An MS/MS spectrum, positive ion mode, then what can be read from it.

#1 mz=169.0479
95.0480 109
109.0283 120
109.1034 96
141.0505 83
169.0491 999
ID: C8H9O4+; most likely C8H8O4 as [M+H]+. No structure assigned. (p = 0.77). tR 1.1 min.
Annotated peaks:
m/z 95.0480 C6H7O+ (C2H2O3 lost)
m/z 109.0283 C6H5O2+ (C2H4O2 lost)
m/z 169.0491 C8H9O4+ (precursor)
Possible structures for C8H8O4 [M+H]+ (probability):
26% 2,6-Dimethoxyquinone, COC1=CC(=O)C=C(OC)C1=O
8% 5-methoxy-3-methylcyclohex-5-ene-1,2,4-trione, COC1=CC(=O)C(=O)C(C)C1=O
66% not listed

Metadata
Species: Homo sapiens
Instrument: maXis
Preparation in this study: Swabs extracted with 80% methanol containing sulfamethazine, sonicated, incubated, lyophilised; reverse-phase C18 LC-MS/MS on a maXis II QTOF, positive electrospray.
Run details: extract: 80% methanol; material: skin swab; treatment: decomposition of donor body outdoors; clinical group: deceased; method: reverse phase C18, positive ESI, maXis II
Study: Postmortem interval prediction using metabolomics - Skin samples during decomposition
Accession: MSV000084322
